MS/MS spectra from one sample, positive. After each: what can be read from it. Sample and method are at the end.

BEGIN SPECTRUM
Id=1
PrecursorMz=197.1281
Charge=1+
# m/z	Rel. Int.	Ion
54.9477	3.8
55.0541	5.7	C4H7+
56.9637	4.6
57.0209	7.1
60.9862	26.1
62.9802	4.4
70.0651	100.0	C4H8N+
71.0681	3.8
72.0809	8.6	C4H10N+
72.9368	10.4
72.9855	6.3
78.9851	13.6
78.9952	5.6
79.0172	8.1	C5H3O+
92.0549	4.8
120.9525	27.7
122.9485	5.6
172.0720	4.2
END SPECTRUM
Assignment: Likely formula C10H16N2O2 ([M+H]+, ion C10H17N2O2+). Confidence 0.86. RT 2.5 min.

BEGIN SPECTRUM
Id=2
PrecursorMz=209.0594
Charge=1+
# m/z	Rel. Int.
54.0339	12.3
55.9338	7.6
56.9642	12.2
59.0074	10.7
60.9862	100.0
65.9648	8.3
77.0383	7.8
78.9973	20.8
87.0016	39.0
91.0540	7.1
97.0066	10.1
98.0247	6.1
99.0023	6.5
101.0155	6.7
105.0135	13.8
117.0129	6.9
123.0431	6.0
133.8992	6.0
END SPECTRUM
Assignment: Fragments with one fitting formula: 77.0383 C6H5+, 54.0339 C3H4N+. Formula: undetermined. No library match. RT 0.4 min.

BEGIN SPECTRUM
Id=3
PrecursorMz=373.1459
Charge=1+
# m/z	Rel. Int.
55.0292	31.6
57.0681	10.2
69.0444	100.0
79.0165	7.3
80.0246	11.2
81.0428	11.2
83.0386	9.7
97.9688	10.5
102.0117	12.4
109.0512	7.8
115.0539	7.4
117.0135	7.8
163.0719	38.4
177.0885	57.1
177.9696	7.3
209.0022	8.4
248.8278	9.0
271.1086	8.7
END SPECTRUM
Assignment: Fragments with one fitting formula: 115.0539 C9H7+, 69.0444 C3H5N2+, 55.0292 C2H3N2+. Formula: undetermined. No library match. RT 4.0 min.

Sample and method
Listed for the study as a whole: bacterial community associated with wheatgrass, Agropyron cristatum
Acquired on: Agilent iFunnel 6550 Q-ToF LC/MS System
Study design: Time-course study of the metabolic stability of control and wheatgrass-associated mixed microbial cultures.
Run details: material: mixed microbial culture
Dataset: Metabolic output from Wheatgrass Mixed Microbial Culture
Tags: stability, MMC
